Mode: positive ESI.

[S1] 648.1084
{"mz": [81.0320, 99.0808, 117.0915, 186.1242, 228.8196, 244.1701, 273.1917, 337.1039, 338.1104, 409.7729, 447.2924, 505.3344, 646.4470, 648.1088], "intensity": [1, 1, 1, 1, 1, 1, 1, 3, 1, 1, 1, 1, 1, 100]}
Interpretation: Low-mass fragments fit 117.0915 C6H13O2+, 99.0808 C6H11O+. RT = 9.7 min

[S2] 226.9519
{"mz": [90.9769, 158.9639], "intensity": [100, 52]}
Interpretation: Likely salt cluster ion: C3HO4F3Na3+. (p = 0.97). RT = 9.4 min

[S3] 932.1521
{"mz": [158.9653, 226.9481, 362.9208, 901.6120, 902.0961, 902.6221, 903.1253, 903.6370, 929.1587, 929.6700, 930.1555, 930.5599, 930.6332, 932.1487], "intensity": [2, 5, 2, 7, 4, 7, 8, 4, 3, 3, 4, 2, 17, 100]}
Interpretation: No confident match or formula. RT = 9.5 min

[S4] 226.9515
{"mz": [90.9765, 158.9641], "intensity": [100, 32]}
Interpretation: Likely inorganic or metal-containing ion. (p = 0.80). RT = 9.4 min

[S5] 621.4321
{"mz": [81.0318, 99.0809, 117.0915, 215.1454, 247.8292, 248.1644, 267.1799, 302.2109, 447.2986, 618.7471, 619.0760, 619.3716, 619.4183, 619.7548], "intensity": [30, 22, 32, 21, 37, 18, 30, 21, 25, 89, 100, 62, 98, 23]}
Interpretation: Low-mass fragments fit 117.0915 C6H13O2+, 99.0809 C6H11O+. RT = 9.5 min

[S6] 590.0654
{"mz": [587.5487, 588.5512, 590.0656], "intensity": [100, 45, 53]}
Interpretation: Likely inorganic or metal-containing ion. This scan alone may not settle the call. (p = 0.78). RT = 9.1 min

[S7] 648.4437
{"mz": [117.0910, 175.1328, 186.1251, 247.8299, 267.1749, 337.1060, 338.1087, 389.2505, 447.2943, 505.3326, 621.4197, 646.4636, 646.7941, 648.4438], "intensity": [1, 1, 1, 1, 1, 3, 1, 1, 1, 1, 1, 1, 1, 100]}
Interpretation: Low-mass fragments fit 117.0910 C6H13O2+. RT = 9.7 min

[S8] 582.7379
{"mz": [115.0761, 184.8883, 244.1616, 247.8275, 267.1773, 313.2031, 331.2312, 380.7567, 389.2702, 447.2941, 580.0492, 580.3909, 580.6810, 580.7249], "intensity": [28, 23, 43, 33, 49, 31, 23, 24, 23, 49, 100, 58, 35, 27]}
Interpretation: Low-mass fragments fit 115.0761 C6H11O2+. RT = 9.1 min

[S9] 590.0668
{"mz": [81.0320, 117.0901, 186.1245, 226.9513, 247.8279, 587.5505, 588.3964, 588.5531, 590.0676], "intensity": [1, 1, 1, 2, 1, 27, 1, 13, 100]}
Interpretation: Likely inorganic or metal-containing ion. This scan alone may not settle the call. (p = 0.78). RT = 9.1 min

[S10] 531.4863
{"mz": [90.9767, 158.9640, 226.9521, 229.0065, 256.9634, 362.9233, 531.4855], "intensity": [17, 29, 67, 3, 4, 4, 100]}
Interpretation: Composition C32H64N2NaO2+; not identified further. Another ion of the same compound would help confirm this. Some main peaks are unassigned, so the spectrum may be mixed. RT = 9.7 min

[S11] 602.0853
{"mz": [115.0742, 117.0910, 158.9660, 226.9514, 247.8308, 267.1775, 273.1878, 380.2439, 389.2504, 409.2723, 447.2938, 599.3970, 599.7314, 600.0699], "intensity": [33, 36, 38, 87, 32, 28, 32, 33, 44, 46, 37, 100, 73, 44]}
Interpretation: Low-mass fragments fit 117.0910 C6H13O2+. RT = 9.3 min

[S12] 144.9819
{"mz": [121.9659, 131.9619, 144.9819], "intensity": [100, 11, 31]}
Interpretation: Likely inorganic or metal-containing ion. (p = 0.80). RT = 9.6 min

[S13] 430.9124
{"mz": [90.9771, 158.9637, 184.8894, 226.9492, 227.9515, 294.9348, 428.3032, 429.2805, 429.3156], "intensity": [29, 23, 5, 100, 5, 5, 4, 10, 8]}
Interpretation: Likely inorganic or metal-containing ion. (p = 0.80). RT = 9.6 min

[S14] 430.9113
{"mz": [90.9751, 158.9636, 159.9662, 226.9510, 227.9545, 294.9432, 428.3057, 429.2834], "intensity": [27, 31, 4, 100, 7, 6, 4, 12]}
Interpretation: Likely inorganic or metal-containing ion. (p = 0.80). RT = 9.8 min

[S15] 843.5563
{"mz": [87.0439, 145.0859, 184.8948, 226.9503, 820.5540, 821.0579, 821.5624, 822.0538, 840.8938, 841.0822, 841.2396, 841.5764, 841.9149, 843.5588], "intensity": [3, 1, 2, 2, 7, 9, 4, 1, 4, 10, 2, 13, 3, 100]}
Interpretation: Low-mass fragments fit 145.0859 C7H13O3+, 87.0439 C4H7O2+. RT = 9.2 min

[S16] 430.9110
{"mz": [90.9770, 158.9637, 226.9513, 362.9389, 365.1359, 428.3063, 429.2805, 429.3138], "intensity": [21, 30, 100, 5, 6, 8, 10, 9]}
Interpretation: Likely inorganic or metal-containing ion. (p = 0.80). RT = 9.6 min

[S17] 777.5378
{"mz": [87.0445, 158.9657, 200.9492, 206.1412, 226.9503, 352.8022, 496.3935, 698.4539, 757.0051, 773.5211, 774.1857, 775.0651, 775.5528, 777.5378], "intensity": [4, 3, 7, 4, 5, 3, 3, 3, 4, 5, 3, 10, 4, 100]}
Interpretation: Low-mass fragments fit 87.0445 C4H7O2+. RT = 9.2 min

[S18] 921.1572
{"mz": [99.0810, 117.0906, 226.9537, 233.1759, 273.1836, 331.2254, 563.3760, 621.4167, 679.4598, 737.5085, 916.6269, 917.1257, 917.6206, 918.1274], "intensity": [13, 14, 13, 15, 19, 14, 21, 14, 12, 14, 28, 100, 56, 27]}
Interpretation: Low-mass fragments fit 99.0810 C6H11O+. RT = 9.6 min

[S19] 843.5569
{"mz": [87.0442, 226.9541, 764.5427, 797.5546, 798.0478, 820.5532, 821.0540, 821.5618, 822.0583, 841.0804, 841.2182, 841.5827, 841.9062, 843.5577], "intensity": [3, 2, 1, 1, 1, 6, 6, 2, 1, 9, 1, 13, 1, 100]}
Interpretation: Low-mass fragments fit 87.0442 C4H7O2+. RT = 9.2 min

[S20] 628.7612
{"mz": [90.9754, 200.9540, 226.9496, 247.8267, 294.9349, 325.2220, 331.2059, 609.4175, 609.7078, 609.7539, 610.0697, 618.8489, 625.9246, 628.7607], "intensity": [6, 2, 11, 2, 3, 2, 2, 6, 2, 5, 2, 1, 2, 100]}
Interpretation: Likely inorganic or metal-containing ion. (p = 0.65). RT = 9.4 min

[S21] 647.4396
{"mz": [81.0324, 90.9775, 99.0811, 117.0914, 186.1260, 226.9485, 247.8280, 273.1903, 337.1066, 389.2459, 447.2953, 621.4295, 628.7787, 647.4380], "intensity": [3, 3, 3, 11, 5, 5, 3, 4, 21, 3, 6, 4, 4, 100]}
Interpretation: Low-mass fragments fit 117.0914 C6H13O2+, 99.0811 C6H11O+. RT = 9.7 min

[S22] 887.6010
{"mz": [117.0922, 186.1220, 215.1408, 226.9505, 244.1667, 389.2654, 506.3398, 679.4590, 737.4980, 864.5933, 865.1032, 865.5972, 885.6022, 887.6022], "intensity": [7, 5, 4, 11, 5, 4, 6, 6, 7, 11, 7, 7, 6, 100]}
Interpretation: Unassigned. RT = 9.4 min

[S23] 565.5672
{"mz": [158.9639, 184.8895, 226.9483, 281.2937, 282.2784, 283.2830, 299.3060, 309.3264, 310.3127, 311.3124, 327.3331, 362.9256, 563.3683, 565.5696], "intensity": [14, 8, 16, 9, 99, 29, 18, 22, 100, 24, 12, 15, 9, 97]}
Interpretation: Best ion formula, uncertain: C36H73N2O2+. RT = 9.0 min

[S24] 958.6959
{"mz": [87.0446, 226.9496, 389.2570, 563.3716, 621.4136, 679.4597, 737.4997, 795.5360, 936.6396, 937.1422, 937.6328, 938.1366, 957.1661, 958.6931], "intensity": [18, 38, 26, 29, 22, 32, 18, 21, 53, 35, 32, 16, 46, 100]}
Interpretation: Low-mass fragments fit 87.0446 C4H7O2+. RT = 9.8 min

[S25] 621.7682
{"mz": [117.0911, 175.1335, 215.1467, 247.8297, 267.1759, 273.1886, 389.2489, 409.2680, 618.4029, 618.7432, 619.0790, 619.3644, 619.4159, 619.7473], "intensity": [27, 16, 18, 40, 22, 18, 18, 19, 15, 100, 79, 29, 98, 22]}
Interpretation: Low-mass fragments fit 117.0911 C6H13O2+. RT = 9.5 min

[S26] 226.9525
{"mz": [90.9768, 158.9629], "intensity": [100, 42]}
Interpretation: Likely salt cluster ion: C3HO4F3Na3+. (p = 0.97). RT = 9.3 min

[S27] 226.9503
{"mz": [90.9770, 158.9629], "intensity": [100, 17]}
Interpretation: Likely salt cluster ion: C3HO4F3Na3+. This scan alone may not settle the call. (p = 0.95). RT = 9.3 min

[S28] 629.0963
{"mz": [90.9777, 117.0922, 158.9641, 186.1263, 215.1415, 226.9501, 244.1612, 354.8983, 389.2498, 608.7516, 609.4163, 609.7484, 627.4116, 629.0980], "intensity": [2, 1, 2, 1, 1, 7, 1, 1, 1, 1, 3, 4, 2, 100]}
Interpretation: Likely inorganic or metal-containing ion. This scan alone may not settle the call. (p = 0.78). RT = 9.5 min

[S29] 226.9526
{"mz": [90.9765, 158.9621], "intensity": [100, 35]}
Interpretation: Likely inorganic or metal-containing ion. (p = 0.80). RT = 9.3 min

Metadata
Organism: Homo sapiens
Acquired on: maXis
Run details: material: feces
Project: Danone fermentation study
Tags: fecal, fermentation, fermented foods
MassIVE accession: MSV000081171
